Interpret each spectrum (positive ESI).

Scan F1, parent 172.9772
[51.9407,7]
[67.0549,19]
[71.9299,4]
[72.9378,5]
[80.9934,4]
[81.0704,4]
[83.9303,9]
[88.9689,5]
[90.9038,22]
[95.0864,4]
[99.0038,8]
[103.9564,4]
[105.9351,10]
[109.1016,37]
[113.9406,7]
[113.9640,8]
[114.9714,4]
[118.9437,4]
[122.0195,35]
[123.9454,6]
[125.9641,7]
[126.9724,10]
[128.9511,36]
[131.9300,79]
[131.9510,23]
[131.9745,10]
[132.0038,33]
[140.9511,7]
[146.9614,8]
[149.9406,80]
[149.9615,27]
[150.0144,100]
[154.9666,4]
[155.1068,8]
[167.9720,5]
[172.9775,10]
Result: Reads as inorganic or metal-containing ion. RT 2.6 min.

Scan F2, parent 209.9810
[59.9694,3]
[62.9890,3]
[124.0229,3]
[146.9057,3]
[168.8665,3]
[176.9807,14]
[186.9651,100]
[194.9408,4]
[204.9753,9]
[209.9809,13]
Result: Reads as inorganic or metal-containing ion. RT 2.6 min.

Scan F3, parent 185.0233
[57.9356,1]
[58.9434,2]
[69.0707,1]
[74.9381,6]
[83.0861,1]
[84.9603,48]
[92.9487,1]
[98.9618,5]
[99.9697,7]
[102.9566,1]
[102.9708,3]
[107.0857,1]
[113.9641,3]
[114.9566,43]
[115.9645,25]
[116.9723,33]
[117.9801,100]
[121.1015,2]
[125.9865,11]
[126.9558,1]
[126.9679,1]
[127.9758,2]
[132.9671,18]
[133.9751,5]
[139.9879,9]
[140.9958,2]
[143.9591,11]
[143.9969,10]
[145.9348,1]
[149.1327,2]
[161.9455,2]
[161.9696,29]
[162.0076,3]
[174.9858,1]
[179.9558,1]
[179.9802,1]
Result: Reads as inorganic or metal-containing ion. RT 2.6 min.

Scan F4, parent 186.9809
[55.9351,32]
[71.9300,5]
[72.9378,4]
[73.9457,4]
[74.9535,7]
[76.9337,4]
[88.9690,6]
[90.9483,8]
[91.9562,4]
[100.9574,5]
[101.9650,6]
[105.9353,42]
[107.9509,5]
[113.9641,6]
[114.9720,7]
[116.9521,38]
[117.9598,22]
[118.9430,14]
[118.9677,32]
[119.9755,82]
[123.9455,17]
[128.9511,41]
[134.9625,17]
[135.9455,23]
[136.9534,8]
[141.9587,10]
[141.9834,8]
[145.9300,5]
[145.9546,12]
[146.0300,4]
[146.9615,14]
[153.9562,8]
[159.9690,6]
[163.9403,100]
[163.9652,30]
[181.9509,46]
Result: Reads as inorganic or metal-containing ion. RT 2.6 min.

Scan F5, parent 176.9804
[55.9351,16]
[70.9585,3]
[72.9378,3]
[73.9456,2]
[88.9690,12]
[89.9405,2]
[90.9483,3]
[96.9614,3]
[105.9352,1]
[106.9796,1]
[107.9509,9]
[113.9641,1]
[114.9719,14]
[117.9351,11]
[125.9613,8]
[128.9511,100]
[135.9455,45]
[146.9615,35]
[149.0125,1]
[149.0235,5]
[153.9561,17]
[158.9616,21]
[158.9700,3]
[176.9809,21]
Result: Reads as inorganic or metal-containing ion. RT 2.6 min.

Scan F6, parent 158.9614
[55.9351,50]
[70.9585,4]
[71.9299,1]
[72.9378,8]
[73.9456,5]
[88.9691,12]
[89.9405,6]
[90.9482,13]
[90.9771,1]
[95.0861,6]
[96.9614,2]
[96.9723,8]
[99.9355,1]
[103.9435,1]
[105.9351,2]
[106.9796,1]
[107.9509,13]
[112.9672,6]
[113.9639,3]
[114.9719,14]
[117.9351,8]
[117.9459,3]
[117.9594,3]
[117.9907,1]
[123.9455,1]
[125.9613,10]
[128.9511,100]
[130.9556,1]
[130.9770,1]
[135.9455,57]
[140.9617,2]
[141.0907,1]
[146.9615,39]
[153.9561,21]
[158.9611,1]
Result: Reads as inorganic or metal-containing ion. RT 2.6 min.

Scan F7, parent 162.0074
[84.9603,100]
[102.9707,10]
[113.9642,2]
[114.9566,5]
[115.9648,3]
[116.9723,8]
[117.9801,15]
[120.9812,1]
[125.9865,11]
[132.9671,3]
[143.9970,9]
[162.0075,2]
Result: Reads as inorganic or metal-containing ion. RT 2.6 min.

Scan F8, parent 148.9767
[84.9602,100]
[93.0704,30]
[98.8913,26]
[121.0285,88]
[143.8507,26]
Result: Probably not a sample metabolite as such: iron adduct ion, FeC2H7NO3+. This scan alone may not settle the call. RT 2.6 min.

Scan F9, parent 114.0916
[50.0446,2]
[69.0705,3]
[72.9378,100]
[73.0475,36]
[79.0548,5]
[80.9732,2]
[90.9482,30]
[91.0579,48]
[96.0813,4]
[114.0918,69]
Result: Best ion formula, uncertain: C6H12NO+. This spectrum alone may not be enough to confirm it. Much of the strong signal is not assigned to this ion. RT 2.6 min.

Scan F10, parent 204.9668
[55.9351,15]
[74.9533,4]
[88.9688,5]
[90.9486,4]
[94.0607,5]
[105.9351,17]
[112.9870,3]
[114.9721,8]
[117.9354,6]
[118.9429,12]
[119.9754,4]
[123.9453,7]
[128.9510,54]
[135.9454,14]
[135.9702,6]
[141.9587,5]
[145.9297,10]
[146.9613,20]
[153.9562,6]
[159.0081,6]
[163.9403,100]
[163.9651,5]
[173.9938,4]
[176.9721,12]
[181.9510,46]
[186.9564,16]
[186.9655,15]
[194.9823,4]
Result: Reads as inorganic or metal-containing ion. RT 2.6 min.

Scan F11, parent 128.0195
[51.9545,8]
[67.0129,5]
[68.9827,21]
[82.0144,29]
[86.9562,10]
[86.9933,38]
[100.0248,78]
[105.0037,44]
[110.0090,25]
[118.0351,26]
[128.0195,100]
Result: Probably not a sample metabolite as such: magnesium adduct ion, MgC3H6NO3+. RT 2.7 min.

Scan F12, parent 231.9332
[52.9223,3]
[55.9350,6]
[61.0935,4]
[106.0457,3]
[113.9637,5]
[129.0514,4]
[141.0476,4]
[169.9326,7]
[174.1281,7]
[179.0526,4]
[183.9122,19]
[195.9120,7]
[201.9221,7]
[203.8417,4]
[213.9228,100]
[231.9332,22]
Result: Reads as inorganic or metal-containing ion. RT 2.7 min.

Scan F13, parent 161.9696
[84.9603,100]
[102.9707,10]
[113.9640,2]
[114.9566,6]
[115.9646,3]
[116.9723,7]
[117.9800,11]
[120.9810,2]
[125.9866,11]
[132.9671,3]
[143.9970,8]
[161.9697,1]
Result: Reads as inorganic or metal-containing ion. RT 2.7 min.

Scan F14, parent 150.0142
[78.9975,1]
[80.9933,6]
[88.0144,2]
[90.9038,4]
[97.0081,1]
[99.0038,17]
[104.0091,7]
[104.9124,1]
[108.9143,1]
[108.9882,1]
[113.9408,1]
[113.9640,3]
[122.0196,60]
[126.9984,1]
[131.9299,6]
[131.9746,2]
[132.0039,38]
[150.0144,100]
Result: Mass differences fit H2O to 132.0039, CO to 122.0196, CH2O2 to 104.0091. RT 2.7 min.

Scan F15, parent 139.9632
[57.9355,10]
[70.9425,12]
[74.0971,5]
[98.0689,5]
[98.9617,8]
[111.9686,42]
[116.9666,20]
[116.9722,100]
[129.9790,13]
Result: Reads as inorganic or metal-containing ion. RT 2.7 min.

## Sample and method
Mass spectrometer: Q Exactive
Method: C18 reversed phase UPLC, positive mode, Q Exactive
Run type: blank
Project: Massive Cotton pos gutcontent faeces
Repository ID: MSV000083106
